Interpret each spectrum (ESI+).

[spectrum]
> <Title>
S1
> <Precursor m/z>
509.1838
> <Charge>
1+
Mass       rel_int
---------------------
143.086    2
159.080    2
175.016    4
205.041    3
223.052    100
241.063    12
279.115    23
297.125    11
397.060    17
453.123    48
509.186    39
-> Likely metal adduct ion. Confidence 0.66. tR 724 s.

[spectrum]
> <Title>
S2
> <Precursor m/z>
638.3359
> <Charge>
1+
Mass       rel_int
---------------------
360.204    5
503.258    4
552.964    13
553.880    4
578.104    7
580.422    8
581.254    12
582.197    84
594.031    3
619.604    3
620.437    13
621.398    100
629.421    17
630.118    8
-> Ion formula probably C33H54NO7P2+. Another ion of the same compound would help confirm this. Some main peaks are unassigned, so the spectrum may be mixed. tR 742 s.

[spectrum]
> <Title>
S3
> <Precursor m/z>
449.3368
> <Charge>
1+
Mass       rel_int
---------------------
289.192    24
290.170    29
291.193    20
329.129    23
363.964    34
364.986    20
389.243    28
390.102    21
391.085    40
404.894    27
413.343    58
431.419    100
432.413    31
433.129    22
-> Ion formula probably C26H45N2O4+. This scan alone may not settle the call. tR 748 s.

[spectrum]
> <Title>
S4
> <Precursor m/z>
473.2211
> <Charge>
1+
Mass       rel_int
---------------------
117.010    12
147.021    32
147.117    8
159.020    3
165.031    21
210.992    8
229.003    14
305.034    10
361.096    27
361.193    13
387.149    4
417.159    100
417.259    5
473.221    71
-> Ranked ion formulas (unconfirmed): C23H39O6P2+ (96% of fragment height). Losses from the precursor: C4H8 to 417.159. Small ions: 147.117 C11H15+. tR 754 s.

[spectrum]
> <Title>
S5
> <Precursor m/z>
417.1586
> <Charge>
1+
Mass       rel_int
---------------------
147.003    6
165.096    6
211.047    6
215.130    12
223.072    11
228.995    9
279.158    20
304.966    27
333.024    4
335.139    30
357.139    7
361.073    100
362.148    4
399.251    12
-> Ion formula probably C19H31O6P2+. This scan alone may not settle the call. Some main peaks are unassigned, so the spectrum may be mixed. tR 763 s.

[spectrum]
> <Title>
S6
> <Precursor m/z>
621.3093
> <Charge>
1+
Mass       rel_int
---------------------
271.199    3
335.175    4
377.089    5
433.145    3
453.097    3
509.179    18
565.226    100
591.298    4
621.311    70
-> Ion formula C33H51O7P2+; adduct and structure open. This scan alone may not settle the call. Some main peaks are unassigned, so the spectrum may be mixed. tR 768 s.

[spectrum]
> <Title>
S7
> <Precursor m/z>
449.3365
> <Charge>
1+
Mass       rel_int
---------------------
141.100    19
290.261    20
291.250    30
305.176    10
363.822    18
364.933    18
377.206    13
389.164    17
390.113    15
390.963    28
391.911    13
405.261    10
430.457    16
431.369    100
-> Ion formula probably C26H45N2O4+. This scan alone may not settle the call. Some main peaks are unassigned, so the spectrum may be mixed. tR 770 s.

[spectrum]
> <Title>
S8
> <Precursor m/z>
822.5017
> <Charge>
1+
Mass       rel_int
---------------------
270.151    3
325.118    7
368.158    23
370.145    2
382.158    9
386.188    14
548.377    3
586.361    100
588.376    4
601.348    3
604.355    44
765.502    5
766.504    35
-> Likely formula C48H69N3O7 ([M+Na]+, ion C48H69N3NaO7+). This scan alone may not settle the call. Confidence 0.83. tR 814 s.
Peaks: 766.504 C47H69NNaO6+ (loss of CN2O); 604.355 C39H49NaO4+•; 368.158 C18H23N3NaO4+
Candidates for C48H69N3O7 [M+Na]+, with the chance of each: CC(C)(C)c1cc(Cn2c(=O)n(Cc3cc(C(C)(C)C)c(O)c(C(C)(C)C)c3)c(=O)n(Cc3cc(C(C)(C)C)c(O)c(C(C)(C)CO)c3)c2=O)cc(C(C)(C)C)c1O (in silico), p=0.05; CC(C)(C)c1cc(Cn2c(=O)n(Cc3cc(C(C)(C)C)c(O)c(C(C)(C)C)c3)c(=O)n(C(O)c3cc(C(C)(C)C)c(O)c(C(C)(C)C)c3)c2=O)cc(C(C)(C)C)c1O (in silico), p=0.03; CC(C)(C)c1cc(Cn2c(=O)n(Cc3cc(C(C)(C)C)c(O)c(C(C)(C)C)c3)c(=O)n(Cc3cc(C(C)(C)C)c(O)c(C(C)(C)C)c3O)c2=O)cc(C(C)(C)C)c1O (in silico), p=0.03; none of these, p=0.89

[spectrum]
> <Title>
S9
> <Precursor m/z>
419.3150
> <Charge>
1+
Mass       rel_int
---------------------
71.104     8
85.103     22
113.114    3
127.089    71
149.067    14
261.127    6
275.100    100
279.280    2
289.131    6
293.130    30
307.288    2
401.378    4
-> Ion formula C26H43O4+; adduct and structure open. This scan alone may not settle the call. Some main peaks are unassigned, so the spectrum may be mixed. tR 815 s.

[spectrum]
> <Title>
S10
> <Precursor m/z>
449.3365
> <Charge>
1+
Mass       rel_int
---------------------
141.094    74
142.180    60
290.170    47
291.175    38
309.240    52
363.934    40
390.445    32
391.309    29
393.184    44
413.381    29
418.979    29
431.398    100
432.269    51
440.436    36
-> Ion formula probably C26H45N2O4+. This scan alone may not settle the call. Some main peaks are unassigned, so the spectrum may be mixed. tR 833 s.

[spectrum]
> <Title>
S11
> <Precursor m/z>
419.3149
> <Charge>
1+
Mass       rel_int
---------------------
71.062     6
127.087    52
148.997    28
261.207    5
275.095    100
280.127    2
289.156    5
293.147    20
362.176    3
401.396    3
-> Ion formula C26H43O4+; adduct and structure open. This scan alone may not settle the call. Some main peaks are unassigned, so the spectrum may be mixed. tR 836 s.

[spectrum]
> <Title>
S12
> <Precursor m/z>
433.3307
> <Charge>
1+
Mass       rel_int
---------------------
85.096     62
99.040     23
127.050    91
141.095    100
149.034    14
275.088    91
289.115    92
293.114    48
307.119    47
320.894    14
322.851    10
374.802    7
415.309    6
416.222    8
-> Ion formula probably C27H45O4+. This scan alone may not settle the call. Some main peaks are unassigned, so the spectrum may be mixed. tR 837 s.

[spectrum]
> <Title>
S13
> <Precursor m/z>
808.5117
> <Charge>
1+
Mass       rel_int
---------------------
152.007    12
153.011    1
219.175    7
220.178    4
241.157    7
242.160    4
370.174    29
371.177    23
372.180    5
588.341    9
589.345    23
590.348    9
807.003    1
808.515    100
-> Ion formula probably C48H69N3NaO6+. The selected precursor is its M+2 isotope peak. Confidence 0.59. tR 854 s.

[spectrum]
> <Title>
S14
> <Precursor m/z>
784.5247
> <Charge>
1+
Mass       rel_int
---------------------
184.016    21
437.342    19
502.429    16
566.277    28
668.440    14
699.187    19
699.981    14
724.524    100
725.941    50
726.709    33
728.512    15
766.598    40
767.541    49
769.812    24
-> Ion formula probably C48H70N3O6+. Another ion of the same compound would help confirm this. Some main peaks are unassigned, so the spectrum may be mixed. tR 856 s.

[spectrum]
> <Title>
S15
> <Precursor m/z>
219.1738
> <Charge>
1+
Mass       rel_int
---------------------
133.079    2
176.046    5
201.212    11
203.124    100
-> Ion formula probably C15H23O+. This scan alone may not settle the call. Some main peaks are unassigned, so the spectrum may be mixed. tR 861 s.

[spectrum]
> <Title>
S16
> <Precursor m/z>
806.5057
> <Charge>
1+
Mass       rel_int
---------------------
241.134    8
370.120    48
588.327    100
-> Likely formula C48H69N3O6 ([M+Na]+, ion C48H69N3NaO6+). Class: Benzene and substituted derivatives. This scan alone may not settle the call. Confidence 0.75. tR 861 s.
Peaks: 588.327 C34H47NNaO6+; 241.134 C15H17N2O+
Candidates for C48H69N3O6 [M+Na]+, with the chance of each: Irganox 3114, CC(C)(C)c1cc(Cn2c(=O)n(Cc3cc(C(C)(C)C)c(O)c(C(C)(C)C)c3)c(=O)n(Cc3cc(C(C)(C)C)c(O)c(C(C)(C)C)c3)c2=O)cc(C(C)(C)C)c1O, p=0.30; none of these, p=0.70

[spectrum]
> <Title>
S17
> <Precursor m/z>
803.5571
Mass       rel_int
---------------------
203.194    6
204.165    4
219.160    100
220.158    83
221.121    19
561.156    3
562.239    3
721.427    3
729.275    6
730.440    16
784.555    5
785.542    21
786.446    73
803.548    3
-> Ion formula probably C48H73N4O6+. The selected precursor is its M+2 isotope peak. tR 862 s.

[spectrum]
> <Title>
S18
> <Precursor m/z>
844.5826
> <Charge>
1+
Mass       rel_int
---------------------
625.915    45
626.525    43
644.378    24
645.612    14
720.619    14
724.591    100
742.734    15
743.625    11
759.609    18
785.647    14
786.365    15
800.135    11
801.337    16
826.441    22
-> Likely the lipid PE 44:8 (C49H82NO8P, [M+H]+). tR 862 s.

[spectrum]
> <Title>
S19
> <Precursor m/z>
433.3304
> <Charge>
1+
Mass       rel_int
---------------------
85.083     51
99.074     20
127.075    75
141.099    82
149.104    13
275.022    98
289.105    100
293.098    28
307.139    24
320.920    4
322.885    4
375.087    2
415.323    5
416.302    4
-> Ion formula probably C27H45O4+. Some main peaks are unassigned, so the spectrum may be mixed. tR 865 s.

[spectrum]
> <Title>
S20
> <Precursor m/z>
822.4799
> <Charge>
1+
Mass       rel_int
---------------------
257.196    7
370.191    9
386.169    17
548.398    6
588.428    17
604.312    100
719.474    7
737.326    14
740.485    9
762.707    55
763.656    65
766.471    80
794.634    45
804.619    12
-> Tentatively Irganox 3114, CC(C)(C)c1cc(Cn2c(=O)n(Cc3cc(C(C)(C)C)c(O)c(C(C)(C)C)c3)c(=O)n(Cc3cc(C(C)(C)C)c(O)c(C(C)(C)C)c3)c2=O)cc(C(C)(C)C)c1O or a related isomer (C48H69N3O6, [M+K]+). Another ion of the same compound would help confirm this. Confidence 0.58. tR 866 s.
Peaks: 766.471 C46H67KN2O5+•; 740.485 C47H66NO6+ (loss of CH3KN2); 604.312 C33H47KN3O5+; 370.191 C24H24N3O+

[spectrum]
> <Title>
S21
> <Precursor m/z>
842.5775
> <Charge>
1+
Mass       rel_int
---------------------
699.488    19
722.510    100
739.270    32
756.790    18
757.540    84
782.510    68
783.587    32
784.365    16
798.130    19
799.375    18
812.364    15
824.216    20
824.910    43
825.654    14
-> Ion formula probably C50H76N5O6+. Another ion of the same compound would help confirm this. Confidence 0.63. tR 870 s.
Peaks: 782.510 C48H68N3O6+ (loss of C2H8N2); 722.510 C43H68N3O6+; 699.488 C48H63N2O2+

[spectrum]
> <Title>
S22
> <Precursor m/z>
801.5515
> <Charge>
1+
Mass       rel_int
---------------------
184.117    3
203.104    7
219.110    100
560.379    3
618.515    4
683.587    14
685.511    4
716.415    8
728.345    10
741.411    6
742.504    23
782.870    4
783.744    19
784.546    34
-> Tentatively Irganox 3114, CC(C)(C)c1cc(Cn2c(=O)n(Cc3cc(C(C)(C)C)c(O)c(C(C)(C)C)c3)c(=O)n(Cc3cc(C(C)(C)C)c(O)c(C(C)(C)C)c3)c2=O)cc(C(C)(C)C)c1O or a related isomer (C48H69N3O6, [M+NH4]+). This scan alone may not settle the call. Confidence 0.67. tR 871 s.
Peaks: 784.546 C48H72N4O5+•; 742.504 C47H68NO6+ (loss of CH5N3)
Candidates for C48H69N3O6 [M+NH4]+, with the chance of each: Irganox 3114, CC(C)(C)c1cc(Cn2c(=O)n(Cc3cc(C(C)(C)C)c(O)c(C(C)(C)C)c3)c(=O)n(Cc3cc(C(C)(C)C)c(O)c(C(C)(C)C)c3)c2=O)cc(C(C)(C)C)c1O, p=0.28; none of these, p=0.72

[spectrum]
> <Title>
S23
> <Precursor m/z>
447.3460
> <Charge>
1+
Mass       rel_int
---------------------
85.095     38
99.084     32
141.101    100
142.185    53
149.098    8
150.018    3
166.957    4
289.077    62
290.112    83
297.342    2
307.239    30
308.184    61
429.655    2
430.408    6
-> Ion formula C28H47O4+; adduct and structure open. This scan alone may not settle the call. Some main peaks are unassigned, so the spectrum may be mixed. tR 898 s.

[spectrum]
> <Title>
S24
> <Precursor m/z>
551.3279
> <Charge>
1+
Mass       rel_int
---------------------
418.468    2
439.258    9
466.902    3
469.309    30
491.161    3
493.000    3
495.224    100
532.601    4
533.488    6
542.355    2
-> Ion formula C34H48O4P+; adduct and structure open. This scan alone may not settle the call. Some main peaks are unassigned, so the spectrum may be mixed. tR 910 s.

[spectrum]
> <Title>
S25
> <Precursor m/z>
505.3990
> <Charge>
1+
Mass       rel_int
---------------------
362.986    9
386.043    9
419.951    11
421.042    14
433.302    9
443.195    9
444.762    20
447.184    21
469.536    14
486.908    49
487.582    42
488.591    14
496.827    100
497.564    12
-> Likely siloxane background ion. This scan alone may not settle the call. Confidence 0.93. tR 913 s.

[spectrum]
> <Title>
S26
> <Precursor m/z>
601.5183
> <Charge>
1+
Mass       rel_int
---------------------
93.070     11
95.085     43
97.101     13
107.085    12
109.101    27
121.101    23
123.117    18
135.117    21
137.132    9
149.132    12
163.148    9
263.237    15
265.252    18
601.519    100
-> Likely formula C39H70O5 ([M+H-H2O]+, ion C39H69O4+). Confidence 0.84. tR 916 s.
Peaks: 601.519 C39H69O4+ precursor; 265.252 C18H33O+; 263.237 C18H31O+; 163.148 C12H19+; 149.132 C11H17+; 137.132 C10H17+; 135.117 C10H15+; 123.117 C9H15+; 121.101 C9H13+; 109.101 C8H13+; 107.085 C8H11+; 97.101 C7H13+; 95.085 C7H11+; 93.070 C7H9+

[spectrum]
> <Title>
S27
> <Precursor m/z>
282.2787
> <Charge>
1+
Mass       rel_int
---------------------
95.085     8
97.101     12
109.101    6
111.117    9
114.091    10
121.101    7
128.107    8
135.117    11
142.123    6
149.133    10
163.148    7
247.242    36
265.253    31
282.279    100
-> Tentatively the lipid FA 18:1 amide (C18H35NO, [M+H]+). Confidence 0.61. tR 921 s.
Peaks: 282.279 C18H36NO+ precursor; 265.253 C18H33O+ (loss of NH3); 247.242 C18H31+ (loss of H2O + NH3); 149.133 C11H17+; 142.123 C8H16NO+; 135.117 C10H15+; 128.107 C7H14NO+; 121.101 C9H13+; 114.091 C6H12NO+; 111.117 C8H15+; 109.101 C8H13+; 97.101 C7H13+; 95.085 C7H11+

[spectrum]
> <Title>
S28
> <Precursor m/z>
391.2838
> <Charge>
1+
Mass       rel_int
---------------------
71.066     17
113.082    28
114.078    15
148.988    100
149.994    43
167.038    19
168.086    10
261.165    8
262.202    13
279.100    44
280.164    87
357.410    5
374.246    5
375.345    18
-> Ion formula probably C24H39O4+. Some main peaks are unassigned, so the spectrum may be mixed. tR 931 s.

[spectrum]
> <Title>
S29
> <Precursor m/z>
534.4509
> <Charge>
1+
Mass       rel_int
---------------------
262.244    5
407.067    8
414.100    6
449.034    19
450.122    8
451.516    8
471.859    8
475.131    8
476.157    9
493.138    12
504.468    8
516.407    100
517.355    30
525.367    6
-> Ion formula probably C33H60NO4+. Some main peaks are unassigned, so the spectrum may be mixed. tR 936 s.

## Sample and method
Organism or sample type: Homo sapiens
Method: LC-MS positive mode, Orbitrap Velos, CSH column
Extract: modified Folch chloroform/methanol
Material: plasma
Title: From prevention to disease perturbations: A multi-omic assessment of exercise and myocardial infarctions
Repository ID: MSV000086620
